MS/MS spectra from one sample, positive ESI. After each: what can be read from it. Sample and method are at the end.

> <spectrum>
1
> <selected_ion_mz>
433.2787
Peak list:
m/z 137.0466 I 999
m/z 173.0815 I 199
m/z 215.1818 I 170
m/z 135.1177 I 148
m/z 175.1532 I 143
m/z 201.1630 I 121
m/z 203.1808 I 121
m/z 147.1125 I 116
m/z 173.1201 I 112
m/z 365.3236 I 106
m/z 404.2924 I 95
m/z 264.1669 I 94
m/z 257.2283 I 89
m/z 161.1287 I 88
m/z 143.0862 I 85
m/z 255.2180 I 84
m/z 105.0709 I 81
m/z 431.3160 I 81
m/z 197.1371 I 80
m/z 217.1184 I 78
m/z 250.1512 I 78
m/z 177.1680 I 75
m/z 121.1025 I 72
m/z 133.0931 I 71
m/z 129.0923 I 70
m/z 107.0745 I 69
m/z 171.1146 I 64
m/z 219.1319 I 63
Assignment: Small ions: 147.1125 C6H15N2O2+, 143.0862 C11H11+, 135.1177 C10H15+, 105.0709 C8H9+. No formula scored well. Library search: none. Retention 316 s.

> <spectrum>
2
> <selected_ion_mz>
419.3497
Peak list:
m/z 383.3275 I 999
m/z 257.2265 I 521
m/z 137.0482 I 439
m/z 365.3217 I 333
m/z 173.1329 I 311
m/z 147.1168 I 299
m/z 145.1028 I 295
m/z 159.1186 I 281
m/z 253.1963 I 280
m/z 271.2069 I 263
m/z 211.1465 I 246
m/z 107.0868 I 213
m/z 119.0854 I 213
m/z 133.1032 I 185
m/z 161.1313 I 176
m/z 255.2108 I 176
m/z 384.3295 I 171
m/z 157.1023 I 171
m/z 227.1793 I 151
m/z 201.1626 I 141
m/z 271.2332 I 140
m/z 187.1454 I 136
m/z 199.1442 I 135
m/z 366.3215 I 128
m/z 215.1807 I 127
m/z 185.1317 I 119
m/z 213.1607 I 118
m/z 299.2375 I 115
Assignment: Ion formula C27H47O3+; adduct and structure open. This scan alone may not settle the call. Retention 321 s.

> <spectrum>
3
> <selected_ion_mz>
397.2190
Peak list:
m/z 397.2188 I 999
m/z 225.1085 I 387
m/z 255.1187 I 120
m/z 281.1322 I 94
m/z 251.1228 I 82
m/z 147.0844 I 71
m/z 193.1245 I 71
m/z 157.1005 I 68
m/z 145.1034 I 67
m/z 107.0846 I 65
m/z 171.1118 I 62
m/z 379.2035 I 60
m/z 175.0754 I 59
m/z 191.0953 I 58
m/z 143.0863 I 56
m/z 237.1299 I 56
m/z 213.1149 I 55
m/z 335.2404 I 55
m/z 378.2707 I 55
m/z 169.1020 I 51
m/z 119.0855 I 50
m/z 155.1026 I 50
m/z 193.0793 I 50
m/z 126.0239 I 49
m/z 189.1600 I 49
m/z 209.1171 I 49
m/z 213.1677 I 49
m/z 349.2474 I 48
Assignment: Small ions: 169.1020 C13H13+, 143.0863 C11H11+, 119.0855 C9H11+. No formula scored well. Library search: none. Retention 327 s.

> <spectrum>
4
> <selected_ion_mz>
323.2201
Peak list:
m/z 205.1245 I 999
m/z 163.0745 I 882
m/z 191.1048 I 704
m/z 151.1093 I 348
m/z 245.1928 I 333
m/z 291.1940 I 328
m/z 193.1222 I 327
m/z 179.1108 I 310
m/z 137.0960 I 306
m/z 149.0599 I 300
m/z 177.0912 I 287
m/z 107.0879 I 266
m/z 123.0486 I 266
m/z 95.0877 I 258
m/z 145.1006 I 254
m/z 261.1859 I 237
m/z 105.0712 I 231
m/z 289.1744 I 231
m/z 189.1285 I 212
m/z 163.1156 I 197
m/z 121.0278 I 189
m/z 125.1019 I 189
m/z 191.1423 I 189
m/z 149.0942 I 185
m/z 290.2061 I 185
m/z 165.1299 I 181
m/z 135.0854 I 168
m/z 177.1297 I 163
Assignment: Ion formula probably C19H31O4+. Retention 341 s.

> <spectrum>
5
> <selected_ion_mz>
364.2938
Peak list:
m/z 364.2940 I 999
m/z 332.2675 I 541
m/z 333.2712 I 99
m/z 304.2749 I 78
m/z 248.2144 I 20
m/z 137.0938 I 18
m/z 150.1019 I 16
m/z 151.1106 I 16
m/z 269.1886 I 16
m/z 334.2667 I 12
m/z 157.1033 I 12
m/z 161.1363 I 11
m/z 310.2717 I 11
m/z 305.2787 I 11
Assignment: Mass differences fit CH4O to 332.2675, C2H4O2 to 304.2749. No formula scored well. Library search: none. Retention 341 s.

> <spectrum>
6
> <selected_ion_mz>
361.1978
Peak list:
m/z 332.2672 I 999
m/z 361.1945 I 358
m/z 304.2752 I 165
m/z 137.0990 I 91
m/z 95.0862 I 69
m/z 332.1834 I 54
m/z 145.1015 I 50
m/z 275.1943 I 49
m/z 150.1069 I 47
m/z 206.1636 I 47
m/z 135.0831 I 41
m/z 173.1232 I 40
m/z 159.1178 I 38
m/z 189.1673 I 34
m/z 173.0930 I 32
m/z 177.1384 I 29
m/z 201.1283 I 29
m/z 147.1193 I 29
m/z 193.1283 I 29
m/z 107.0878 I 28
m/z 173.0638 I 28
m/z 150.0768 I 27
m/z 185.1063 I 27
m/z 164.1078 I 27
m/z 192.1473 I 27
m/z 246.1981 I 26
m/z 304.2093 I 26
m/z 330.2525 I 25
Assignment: Small ions: 145.1015 C11H13+, 95.0862 C7H11+. No formula scored well. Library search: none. Retention 342 s.

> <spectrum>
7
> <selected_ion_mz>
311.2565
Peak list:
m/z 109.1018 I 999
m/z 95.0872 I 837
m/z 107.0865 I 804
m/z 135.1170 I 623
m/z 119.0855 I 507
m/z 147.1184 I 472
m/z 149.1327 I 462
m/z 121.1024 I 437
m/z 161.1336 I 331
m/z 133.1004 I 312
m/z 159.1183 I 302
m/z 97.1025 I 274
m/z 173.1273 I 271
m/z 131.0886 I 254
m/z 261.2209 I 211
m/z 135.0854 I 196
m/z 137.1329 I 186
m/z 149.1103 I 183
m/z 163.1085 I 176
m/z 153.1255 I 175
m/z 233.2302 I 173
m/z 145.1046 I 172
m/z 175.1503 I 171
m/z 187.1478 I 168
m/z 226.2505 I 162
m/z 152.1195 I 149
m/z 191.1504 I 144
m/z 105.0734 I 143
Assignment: Ion formula probably C19H35O3+. Retention 344 s.

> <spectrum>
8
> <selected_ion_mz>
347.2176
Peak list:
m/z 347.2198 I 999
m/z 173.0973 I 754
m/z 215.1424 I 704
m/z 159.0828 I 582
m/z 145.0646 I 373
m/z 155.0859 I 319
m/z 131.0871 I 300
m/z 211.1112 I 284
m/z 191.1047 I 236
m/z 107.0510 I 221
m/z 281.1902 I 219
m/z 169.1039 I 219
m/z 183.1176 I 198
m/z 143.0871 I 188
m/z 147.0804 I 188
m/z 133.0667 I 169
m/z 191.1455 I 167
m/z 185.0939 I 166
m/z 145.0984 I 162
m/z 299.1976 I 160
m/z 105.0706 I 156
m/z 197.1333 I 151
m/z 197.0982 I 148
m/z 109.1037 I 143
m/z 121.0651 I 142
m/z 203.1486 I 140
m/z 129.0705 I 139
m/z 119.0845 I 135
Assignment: Ion formula probably C19H32NaO4+. This spectrum alone may not be enough to confirm it. Retention 348 s.

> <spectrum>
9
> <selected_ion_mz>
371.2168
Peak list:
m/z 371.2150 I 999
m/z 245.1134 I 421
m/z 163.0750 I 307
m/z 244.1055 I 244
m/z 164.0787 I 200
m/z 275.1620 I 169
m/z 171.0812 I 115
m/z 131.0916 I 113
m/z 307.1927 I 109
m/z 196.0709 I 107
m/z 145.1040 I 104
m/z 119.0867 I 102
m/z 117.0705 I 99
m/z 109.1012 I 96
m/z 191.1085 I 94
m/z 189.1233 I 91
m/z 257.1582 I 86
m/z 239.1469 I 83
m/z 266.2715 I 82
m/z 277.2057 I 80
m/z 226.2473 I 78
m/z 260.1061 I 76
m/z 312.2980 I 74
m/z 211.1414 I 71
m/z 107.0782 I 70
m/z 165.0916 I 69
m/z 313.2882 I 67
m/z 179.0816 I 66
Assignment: Small ions: 119.0867 C9H11+, 117.0705 C9H9+, 109.1012 C8H13+. Tentative formulas, best first: C18H31N2O6+ (score 0.27, explains 66%). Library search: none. Retention 348 s.

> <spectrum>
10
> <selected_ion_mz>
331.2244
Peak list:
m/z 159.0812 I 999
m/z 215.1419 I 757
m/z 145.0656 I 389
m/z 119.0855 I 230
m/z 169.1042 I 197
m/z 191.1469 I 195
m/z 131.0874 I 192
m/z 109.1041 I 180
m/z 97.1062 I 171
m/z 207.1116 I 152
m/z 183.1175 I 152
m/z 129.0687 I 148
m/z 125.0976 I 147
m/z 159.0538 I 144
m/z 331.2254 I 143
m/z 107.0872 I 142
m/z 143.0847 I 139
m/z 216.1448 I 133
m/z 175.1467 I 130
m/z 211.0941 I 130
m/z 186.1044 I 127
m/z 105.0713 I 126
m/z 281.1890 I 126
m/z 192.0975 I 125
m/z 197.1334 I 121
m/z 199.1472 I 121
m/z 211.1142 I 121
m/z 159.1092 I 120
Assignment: Ion formula probably C21H31O3+. Retention 350 s.

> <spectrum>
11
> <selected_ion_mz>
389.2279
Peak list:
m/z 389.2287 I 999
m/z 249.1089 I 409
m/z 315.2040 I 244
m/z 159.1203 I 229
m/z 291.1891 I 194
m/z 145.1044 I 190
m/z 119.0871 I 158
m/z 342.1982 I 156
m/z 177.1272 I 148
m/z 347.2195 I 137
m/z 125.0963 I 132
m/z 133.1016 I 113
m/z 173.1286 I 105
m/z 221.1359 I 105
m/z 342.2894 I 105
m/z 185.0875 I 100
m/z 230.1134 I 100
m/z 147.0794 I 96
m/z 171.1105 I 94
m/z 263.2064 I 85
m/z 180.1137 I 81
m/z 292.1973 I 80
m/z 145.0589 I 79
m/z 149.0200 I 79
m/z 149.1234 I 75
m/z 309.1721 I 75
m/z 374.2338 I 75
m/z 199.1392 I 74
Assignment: Ion formula probably C21H34NaO5+. Retention 351 s.

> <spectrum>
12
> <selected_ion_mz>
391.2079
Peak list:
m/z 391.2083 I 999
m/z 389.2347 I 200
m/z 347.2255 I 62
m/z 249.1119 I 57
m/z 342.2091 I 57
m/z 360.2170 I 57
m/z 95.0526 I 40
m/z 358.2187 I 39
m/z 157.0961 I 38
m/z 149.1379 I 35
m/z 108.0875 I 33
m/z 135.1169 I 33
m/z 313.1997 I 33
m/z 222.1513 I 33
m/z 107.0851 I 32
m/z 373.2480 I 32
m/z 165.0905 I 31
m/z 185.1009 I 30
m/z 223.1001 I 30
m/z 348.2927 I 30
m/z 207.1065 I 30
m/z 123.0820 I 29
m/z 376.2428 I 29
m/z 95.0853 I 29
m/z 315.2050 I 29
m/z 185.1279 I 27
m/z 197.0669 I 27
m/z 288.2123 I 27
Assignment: Ion formula probably C20H32NaO6+. Retention 355 s.

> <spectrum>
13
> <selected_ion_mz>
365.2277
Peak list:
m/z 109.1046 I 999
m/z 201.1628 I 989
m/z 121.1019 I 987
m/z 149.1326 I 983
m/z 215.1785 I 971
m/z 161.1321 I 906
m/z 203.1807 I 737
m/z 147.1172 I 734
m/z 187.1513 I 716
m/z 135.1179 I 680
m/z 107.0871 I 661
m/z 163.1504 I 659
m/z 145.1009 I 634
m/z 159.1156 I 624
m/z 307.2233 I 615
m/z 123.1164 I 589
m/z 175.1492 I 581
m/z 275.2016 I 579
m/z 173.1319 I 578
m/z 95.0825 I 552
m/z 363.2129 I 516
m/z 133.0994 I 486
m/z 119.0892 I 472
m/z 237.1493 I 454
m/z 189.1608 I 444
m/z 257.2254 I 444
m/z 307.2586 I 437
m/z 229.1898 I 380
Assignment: Small ions: 161.1321 C12H17+, 149.1326 C11H17+, 147.1172 C11H15+, 145.1009 C11H13+, 135.1179 C10H15+, 123.1164 C9H15+, 121.1019 C9H13+. No formula scored well. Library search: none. Retention 355 s.

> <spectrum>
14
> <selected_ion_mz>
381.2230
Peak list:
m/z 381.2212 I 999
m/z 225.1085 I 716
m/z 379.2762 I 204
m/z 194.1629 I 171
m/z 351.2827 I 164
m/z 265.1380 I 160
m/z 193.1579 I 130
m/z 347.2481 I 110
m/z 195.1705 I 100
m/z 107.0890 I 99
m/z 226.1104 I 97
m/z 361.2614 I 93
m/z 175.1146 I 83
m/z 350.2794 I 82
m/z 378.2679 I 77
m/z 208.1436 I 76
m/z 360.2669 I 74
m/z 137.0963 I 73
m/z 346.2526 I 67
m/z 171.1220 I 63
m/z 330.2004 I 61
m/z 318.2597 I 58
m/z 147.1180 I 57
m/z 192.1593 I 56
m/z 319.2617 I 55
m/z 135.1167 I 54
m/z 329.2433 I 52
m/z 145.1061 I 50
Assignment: Small ions: 147.1180 C11H15+, 135.1167 C10H15+. No formula scored well. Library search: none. Retention 363 s.

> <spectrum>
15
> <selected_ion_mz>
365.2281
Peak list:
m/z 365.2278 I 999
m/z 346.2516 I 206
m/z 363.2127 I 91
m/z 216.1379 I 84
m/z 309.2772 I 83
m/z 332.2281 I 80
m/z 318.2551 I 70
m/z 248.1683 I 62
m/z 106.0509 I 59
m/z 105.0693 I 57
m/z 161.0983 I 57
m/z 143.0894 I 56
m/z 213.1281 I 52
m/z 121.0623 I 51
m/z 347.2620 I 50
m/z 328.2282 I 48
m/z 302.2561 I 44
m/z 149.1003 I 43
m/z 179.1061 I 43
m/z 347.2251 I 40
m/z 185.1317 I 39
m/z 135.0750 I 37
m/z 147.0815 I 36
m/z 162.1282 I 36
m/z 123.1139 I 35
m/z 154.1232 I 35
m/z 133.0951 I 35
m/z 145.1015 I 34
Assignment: Small ions: 162.1282 C11H16N+, 154.1232 C9H16NO+, 145.1015 C11H13+, 106.0509 C3H8NO3+, 105.0693 C8H9+. No formula scored well. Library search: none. Retention 379 s.

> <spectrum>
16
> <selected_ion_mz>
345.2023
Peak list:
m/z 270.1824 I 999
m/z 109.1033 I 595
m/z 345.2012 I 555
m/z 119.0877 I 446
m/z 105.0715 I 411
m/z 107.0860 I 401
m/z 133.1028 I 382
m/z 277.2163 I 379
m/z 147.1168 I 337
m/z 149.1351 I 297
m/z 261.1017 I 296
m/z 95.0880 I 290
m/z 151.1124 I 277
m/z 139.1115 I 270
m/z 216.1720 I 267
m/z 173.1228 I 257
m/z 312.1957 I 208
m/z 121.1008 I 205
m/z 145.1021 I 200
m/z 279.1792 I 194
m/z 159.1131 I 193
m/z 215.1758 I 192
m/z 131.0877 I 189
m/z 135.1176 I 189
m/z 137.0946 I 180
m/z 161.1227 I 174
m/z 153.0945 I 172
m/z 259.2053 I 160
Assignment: Small ions: 151.1124 C10H15O+, 147.1168 C11H15+, 145.1021 C11H13+, 135.1176 C10H15+, 121.1008 C9H13+, 107.0860 C8H11+. No formula scored well. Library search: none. Retention 379 s.

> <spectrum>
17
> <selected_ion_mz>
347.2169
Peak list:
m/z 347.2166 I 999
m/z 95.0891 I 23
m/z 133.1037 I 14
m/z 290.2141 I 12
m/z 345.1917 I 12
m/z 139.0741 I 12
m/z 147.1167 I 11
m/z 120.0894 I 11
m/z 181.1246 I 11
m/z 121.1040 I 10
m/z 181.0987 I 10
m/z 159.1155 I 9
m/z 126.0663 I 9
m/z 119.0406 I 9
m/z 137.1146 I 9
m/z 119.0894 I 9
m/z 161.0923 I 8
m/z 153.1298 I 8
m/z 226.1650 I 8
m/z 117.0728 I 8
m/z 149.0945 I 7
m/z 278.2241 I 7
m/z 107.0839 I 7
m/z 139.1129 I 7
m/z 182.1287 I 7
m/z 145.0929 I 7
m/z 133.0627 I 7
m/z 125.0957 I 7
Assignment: Small ions: 147.1167 C11H15+, 139.1129 C9H15O+. No formula scored well. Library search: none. Retention 382 s.

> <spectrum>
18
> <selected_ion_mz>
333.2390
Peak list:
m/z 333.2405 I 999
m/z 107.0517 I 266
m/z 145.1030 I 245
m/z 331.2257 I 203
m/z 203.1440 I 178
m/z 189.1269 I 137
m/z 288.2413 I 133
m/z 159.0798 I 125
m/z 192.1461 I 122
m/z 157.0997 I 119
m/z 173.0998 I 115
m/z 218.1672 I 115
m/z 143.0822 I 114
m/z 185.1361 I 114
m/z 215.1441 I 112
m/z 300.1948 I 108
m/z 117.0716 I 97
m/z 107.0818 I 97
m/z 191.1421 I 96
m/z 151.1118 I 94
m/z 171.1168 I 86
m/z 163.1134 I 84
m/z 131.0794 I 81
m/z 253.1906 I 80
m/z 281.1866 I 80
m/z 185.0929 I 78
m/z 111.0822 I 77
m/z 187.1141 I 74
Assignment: Ion formula probably C21H33O3+. This scan alone may not settle the call. Retention 405 s.

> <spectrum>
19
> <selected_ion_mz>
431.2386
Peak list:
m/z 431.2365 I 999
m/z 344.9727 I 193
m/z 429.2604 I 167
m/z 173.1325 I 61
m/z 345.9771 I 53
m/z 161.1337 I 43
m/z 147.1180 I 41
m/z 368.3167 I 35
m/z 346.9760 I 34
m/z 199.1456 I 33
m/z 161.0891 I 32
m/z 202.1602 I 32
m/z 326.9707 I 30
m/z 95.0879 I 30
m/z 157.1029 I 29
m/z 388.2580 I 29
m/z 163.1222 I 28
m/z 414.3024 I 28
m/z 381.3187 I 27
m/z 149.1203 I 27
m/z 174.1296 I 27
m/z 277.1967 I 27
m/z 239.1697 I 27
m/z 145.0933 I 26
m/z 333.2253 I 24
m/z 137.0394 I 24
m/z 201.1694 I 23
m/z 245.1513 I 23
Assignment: Small ions: 173.1325 C13H17+, 161.1337 C12H17+, 147.1180 C11H15+. No formula scored well. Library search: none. Retention 409 s.

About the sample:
Source given for the study: animalia
Mass spectrometer: maXis
Preparation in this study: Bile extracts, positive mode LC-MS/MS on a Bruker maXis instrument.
Method: positive mode LC-MS/MS, maXis
Material: bile
Title: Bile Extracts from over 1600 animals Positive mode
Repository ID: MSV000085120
